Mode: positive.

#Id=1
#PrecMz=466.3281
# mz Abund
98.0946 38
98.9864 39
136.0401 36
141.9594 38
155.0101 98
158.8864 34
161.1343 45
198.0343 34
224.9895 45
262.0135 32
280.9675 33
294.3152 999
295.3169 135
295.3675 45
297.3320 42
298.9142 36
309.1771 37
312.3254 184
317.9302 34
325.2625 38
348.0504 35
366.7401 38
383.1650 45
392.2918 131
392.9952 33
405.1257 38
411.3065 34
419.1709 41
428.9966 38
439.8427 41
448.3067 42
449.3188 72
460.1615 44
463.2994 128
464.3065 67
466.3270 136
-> Probably LPE O-18:1, C23H48NO6P, as [M+H]+. Observed at 574 s.
Annotated peaks: 155.0101 = C3H8O5P+; 294.3152 = C20H40N+; 312.3254 = C20H42NO+; 392.2918 = C20H43NO4P+ (C3H6O2 lost); 466.3270 = C23H49NO6P+ precursor

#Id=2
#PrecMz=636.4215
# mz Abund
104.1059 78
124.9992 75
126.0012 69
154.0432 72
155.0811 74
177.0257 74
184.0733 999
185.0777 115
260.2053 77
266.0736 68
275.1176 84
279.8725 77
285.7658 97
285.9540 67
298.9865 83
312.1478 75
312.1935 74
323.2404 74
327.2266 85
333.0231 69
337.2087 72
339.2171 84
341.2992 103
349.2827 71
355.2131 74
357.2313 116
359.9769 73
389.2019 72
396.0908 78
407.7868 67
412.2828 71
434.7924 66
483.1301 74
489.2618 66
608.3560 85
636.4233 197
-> Ion formula probably C32H63NO9P+. Observed at 585 s.
Annotated peaks: 104.1059 = C5H14NO+; 124.9992 = C2H6O4P+; 184.0733 = C5H15NO4P+; 323.2404 = C16H35O6+; 339.2171 = C19H31O5+; 355.2131 = C19H31O6+; 412.2828 = C19H43NO6P+; 636.4233 = C32H63NO9P+ precursor

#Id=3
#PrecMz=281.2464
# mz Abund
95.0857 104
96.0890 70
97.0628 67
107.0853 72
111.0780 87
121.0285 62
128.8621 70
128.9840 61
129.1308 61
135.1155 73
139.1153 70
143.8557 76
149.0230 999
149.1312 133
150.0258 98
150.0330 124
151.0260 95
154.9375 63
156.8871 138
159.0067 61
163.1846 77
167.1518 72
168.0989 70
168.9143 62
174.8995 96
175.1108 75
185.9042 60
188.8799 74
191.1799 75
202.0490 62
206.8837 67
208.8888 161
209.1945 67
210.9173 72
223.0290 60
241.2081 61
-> Ion formula probably C18H33O2+. Some main peaks are unassigned, so the spectrum may be mixed. Observed at 590 s.

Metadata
Source: Homo sapiens
MS platform: maXis
Material: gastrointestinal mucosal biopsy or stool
Method: aqueous extract, maXis
Study: Human dataset
Tags: Human, Gastrointestinal tract
